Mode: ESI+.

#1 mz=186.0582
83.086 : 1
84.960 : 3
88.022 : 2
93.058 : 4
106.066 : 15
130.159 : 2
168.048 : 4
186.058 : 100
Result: Best ion formula, uncertain: C8H12NO2S+. Elutes at 8.2 min.
Peak assignments: m/z 88.022 C3H6NS+ (C5H6O2 lost); m/z 93.058 C6H7N+•; m/z 106.066 C7H8N+ (CH4O2S lost); m/z 168.048 C8H10NOS+ (H2O lost); m/z 186.058 C8H12NO2S+ (precursor)

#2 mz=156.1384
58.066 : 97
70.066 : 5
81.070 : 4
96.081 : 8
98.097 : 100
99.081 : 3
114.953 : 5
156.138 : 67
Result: [M+H]+ of C9H17NO; best candidate, uncertain: Triacetonamine, CC1(C)CC(=O)CC(C)(C)N1. Elutes at 8.2 min.
Peak assignments: m/z 58.066 C3H8N+ (C6H10O lost); m/z 70.066 C4H8N+ (C5H10O lost); m/z 81.070 C6H9+ (C3H9NO lost); m/z 96.081 C6H10N+ (C3H8O lost); m/z 98.097 C6H12N+ (C3H6O lost); m/z 156.138 C9H18NO+ (precursor)
Structure candidates for C9H17NO [M+H]+, most likely first: Triacetonamine, CC1(C)CC(=O)CC(C)(C)N1, p=0.66; none of these, p=0.34

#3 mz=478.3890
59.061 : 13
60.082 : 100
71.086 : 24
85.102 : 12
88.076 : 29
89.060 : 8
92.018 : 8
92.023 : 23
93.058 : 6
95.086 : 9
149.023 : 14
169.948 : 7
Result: Best ion formula, uncertain: C29H52NO4+. Elutes at 8.2 min.
Peak assignments: m/z 71.086 C5H11+; m/z 85.102 C6H13+; m/z 95.086 C7H11+; m/z 149.023 C8H5O3+

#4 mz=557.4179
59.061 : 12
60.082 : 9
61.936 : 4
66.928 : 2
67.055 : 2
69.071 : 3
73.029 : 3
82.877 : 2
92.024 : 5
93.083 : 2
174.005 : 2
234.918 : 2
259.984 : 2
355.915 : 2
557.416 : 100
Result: Fragments with one fitting formula: 92.024 C4H2N3+, 73.029 C3H5O2+, 69.071 C5H9+, 67.055 C5H7+. Elutes at 8.2 min.

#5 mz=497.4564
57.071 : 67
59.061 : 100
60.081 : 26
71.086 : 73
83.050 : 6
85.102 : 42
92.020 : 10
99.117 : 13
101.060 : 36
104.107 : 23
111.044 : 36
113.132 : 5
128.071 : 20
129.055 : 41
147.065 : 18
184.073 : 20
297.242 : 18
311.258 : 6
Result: Ion formula C31H61O4+; adduct and structure open. Elutes at 8.2 min.
Peak assignments: m/z 57.071 C4H9+; m/z 71.086 C5H11+; m/z 83.050 C5H7O+; m/z 85.102 C6H13+; m/z 99.117 C7H15+; m/z 101.060 C5H9O2+; m/z 111.044 C6H7O2+; m/z 113.132 C8H17+; m/z 129.055 C6H9O3+; m/z 147.065 C6H11O4+; m/z 297.242 C18H33O3+

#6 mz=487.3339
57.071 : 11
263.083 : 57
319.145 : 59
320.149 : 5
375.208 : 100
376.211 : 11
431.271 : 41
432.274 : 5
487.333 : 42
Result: C30H48O3P+; most likely C30H47O3P as [M+H]+. No structure assigned. Elutes at 8.2 min.

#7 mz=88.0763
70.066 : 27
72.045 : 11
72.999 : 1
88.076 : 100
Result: C4H10NO+; most likely C4H9NO as [M+H]+. No structure assigned. Elutes at 8.3 min.
Peak assignments: m/z 70.066 C4H8N+ (H2O lost); m/z 72.045 C3H6NO+ (CH4 lost); m/z 88.076 C4H10NO+ (precursor)

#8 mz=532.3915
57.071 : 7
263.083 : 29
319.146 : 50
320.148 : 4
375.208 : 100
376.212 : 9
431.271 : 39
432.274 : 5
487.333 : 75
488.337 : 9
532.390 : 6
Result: Ion formula C32H55NO3P+; adduct and structure open. Elutes at 8.3 min.

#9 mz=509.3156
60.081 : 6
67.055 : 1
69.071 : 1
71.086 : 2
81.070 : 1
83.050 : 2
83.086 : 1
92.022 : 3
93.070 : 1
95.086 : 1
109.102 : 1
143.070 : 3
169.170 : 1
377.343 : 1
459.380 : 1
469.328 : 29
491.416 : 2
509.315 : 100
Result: Ion formula C30H47NaO3P+; adduct and structure open. Another ion of the same compound would help confirm this. Elutes at 8.3 min.

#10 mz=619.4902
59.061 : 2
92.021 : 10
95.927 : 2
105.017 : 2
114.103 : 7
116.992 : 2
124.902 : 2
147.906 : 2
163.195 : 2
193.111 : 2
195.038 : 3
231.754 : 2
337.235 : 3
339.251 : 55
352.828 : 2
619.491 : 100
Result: Best ion formula, uncertain: C36H68NaO6+. This scan alone may not settle the call. Elutes at 8.3 min.
Peak assignments: m/z 339.251 C18H36NaO4+; m/z 619.491 C36H68NaO6+ (precursor)

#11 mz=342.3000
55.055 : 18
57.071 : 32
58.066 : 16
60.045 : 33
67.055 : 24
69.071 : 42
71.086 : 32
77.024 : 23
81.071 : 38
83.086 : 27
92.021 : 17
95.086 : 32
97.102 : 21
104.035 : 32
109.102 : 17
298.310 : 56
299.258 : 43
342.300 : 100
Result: Ion formula C20H40NO3+; adduct and structure open. Elutes at 8.3 min.
Peak assignments: m/z 55.055 C4H7+; m/z 57.071 C4H9+; m/z 58.066 C3H8N+; m/z 60.045 C2H6NO+; m/z 67.055 C5H7+; m/z 69.071 C5H9+; m/z 71.086 C5H11+; m/z 77.024 C2H5O3+; m/z 81.071 C6H9+; m/z 83.086 C6H11+; m/z 95.086 C7H11+; m/z 97.102 C7H13+; m/z 104.035 C3H6NO3+; m/z 109.102 C8H13+; m/z 342.300 C20H40NO3+ (precursor)

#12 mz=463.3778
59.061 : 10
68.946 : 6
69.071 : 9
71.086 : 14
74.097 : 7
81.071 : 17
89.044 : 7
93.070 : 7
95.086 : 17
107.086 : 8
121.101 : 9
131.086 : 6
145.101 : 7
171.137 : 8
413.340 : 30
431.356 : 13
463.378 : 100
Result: Best ion formula, uncertain: C29H51O4+. Elutes at 8.3 min.
Peak assignments: m/z 69.071 C5H9+; m/z 71.086 C5H11+; m/z 81.071 C6H9+; m/z 93.070 C7H9+; m/z 95.086 C7H11+; m/z 107.086 C8H11+; m/z 121.101 C9H13+; m/z 131.086 C10H11+; m/z 145.101 C11H13+; m/z 463.378 C29H51O4+ (precursor)
Structure candidates for C29H50O4 [M+H]+, most likely first: COC1CCC2(C)C(C1)C(=O)CC1C2CCC2(C)C(C(C)C(O)C(O)C(C)C(C)C)CCC12, p=0.29; COCOC1CC2CC(=O)CCC2(C)C2CCC3(C)C(C(C)CCC(O)C(C)C)CCC3C12, p=0.05; none of these, p=0.66

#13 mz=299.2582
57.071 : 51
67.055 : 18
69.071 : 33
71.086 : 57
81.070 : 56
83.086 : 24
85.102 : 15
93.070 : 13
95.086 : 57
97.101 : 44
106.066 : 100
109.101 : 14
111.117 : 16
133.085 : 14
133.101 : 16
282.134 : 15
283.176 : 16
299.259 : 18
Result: Ion formula C18H35O3+; adduct and structure open. Elutes at 8.4 min.
Peak assignments: m/z 57.071 C4H9+; m/z 67.055 C5H7+; m/z 69.071 C5H9+; m/z 71.086 C5H11+; m/z 81.070 C6H9+; m/z 83.086 C6H11+; m/z 85.102 C6H13+; m/z 93.070 C7H9+; m/z 95.086 C7H11+; m/z 97.101 C7H13+; m/z 109.101 C8H13+; m/z 111.117 C8H15+; m/z 133.101 C10H13+; m/z 299.259 C18H35O3+ (precursor)
Structure candidates, most likely first: FA 18:1+1O, CCCCCCCCC1OC1CCCCCCCC(=O)O as [M+H]+, p=0.25; 9,10-Dihydroxystearic acid, CCCCCCCCC(O)C(O)CCCCCCCC(=O)O as [M+H-H2O]+, p=0.05; none of these, p=0.70

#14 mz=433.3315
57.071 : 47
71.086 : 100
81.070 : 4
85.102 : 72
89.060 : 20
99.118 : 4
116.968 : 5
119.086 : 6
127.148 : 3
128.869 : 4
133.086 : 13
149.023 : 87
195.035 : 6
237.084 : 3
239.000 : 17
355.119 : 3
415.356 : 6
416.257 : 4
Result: C27H45O4+; most likely C27H44O4 as [M+H]+. No structure assigned. Elutes at 8.4 min.
Peak assignments: m/z 57.071 C4H9+; m/z 71.086 C5H11+; m/z 85.102 C6H13+; m/z 119.086 C9H11+; m/z 149.023 C8H5O3+
Structure candidates for C27H44O4 [M+H]+, most likely first: CC(C)CCCCCCCOC(=O)c1ccccc1C(=O)OCCCCCCC(C)C, p=0.14; 2-O-decyl 1-O-nonyl benzene-1,2-dicarboxylate, CCCCCCCCCCOC(=O)c1ccccc1C(=O)OCCCCCCCCC, p=0.09; none of these, p=0.77

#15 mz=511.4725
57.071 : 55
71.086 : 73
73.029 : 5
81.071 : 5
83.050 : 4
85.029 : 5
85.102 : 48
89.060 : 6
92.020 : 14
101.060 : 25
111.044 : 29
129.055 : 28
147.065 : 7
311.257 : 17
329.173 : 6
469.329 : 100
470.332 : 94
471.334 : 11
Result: Ion formula C32H63O4+; adduct and structure open. Elutes at 8.4 min.
Peak assignments: m/z 57.071 C4H9+; m/z 71.086 C5H11+; m/z 73.029 C3H5O2+; m/z 81.071 C6H9+; m/z 83.050 C5H7O+; m/z 85.029 C4H5O2+; m/z 85.102 C6H13+; m/z 101.060 C5H9O2+; m/z 111.044 C6H7O2+; m/z 129.055 C6H9O3+; m/z 147.065 C6H11O4+

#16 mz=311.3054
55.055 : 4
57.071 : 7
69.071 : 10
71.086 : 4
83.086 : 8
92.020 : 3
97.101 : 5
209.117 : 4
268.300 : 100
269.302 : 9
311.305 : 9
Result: Ion formula C19H39N2O+; adduct and structure open. Elutes at 8.4 min.

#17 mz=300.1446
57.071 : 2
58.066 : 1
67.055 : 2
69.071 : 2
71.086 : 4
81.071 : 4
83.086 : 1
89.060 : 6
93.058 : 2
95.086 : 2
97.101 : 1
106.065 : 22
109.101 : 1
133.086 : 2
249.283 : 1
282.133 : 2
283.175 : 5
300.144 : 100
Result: Best ion formula, uncertain: C14H22NO6+. This scan alone may not settle the call. Elutes at 8.4 min.
Peak assignments: m/z 57.071 C4H9+; m/z 58.066 C3H8N+; m/z 67.055 C5H7+; m/z 69.071 C5H9+; m/z 71.086 C5H11+; m/z 81.071 C6H9+; m/z 83.086 C6H11+; m/z 89.060 C4H9O2+; m/z 93.058 C6H7N+•; m/z 95.086 C7H11+; m/z 97.101 C7H13+; m/z 106.065 C7H8N+; m/z 109.101 C8H13+; m/z 133.086 C6H13O3+; m/z 300.144 C14H22NO6+ (precursor)

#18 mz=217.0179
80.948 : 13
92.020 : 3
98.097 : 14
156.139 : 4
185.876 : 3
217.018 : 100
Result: Likely inorganic or metal-containing ion. This scan alone may not settle the call. Elutes at 8.4 min.

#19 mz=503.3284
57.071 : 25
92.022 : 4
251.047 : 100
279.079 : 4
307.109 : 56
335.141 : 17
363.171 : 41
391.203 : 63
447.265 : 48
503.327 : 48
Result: [M+H]+ of C30H47O4P; best candidate, uncertain: bis(2,4-ditert-butylphenyl) ethyl phosphate, CCOP(=O)(Oc1ccc(C(C)(C)C)cc1C(C)(C)C)Oc1ccc(C(C)(C)C)cc1C(C)(C)C. Elutes at 8.4 min.

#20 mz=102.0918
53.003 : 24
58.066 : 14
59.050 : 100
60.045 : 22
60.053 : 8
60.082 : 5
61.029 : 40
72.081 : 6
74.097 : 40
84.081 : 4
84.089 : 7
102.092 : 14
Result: Best ion formula, uncertain: C5H12NO+. Elutes at 8.5 min.
Peak assignments: m/z 58.066 C3H8N+ (C2H4O lost); m/z 59.050 C3H7O+ (C2H5N lost); m/z 60.045 C2H6NO+ (C3H6 lost); m/z 60.082 C3H10N+ (C2H2O lost); m/z 72.081 C4H10N+ (CH2O lost); m/z 74.097 C4H12N+ (CO lost); m/z 84.081 C5H10N+ (H2O lost); m/z 102.092 C5H12NO+ (precursor)

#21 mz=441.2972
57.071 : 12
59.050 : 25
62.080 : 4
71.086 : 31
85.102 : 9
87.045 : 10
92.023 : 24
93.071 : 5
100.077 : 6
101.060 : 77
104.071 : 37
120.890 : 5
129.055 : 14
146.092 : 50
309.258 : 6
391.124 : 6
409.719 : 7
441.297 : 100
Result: [M+Na]+ of C26H42O4; a weak lead is Diisononyl phthalate, CC(C)CCCCCCOC(=O)c1ccccc1C(=O)OCCCCCCC(C)C or something close to it. Another ion of the same compound would help confirm this. Elutes at 8.5 min.
Peak assignments: m/z 57.071 C4H9+; m/z 59.050 C3H7O+; m/z 71.086 C5H11+; m/z 85.102 C6H13+; m/z 87.045 C4H7O2+; m/z 101.060 C5H9O2+; m/z 129.055 C6H9O3+; m/z 309.258 C23H33+; m/z 441.297 C26H42NaO4+ (precursor)

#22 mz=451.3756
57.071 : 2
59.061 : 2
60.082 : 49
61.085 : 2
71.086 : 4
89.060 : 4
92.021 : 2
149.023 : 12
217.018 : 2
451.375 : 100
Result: Fragments with one fitting formula: 149.023 C8H5O3+, 89.060 C4H9O2+, 71.086 C5H11+. Often a marker: 149.023 (phthalate); isomers are possible. Elutes at 8.5 min.

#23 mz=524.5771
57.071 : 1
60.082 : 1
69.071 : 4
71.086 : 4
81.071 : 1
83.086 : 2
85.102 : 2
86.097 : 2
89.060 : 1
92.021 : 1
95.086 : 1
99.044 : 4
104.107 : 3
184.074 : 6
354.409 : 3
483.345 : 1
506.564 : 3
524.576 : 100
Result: Fragments with one fitting formula: 104.107 C5H14NO+, 99.044 C5H7O2+, 95.086 C7H11+, 89.060 C4H9O2+, 86.097 C5H12N+, 85.102 C6H13+, 83.086 C6H11+, 81.071 C6H9+, 71.086 C5H11+. Often a marker: 104.107 (choline), 89.060 (polyethylene glycol unit); isomers are possible. Elutes at 8.5 min.

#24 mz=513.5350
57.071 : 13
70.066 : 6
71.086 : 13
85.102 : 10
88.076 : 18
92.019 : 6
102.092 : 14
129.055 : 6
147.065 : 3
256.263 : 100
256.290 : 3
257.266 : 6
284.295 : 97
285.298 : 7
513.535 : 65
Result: Fragments with one fitting formula: 129.055 C6H9O3+, 102.092 C5H12NO+, 88.076 C4H10NO+, 85.102 C6H13+, 70.066 C4H8N+. Elutes at 8.5 min.

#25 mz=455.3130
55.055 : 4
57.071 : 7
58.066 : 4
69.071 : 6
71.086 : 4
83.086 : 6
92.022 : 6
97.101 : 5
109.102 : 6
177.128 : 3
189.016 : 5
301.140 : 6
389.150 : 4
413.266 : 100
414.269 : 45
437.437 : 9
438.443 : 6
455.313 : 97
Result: Best ion formula, uncertain: C27H44NaO4+. Elutes at 8.5 min.

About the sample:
Organism or sample type: Homo sapiens
Acquired on: Q-Exactive MS
Study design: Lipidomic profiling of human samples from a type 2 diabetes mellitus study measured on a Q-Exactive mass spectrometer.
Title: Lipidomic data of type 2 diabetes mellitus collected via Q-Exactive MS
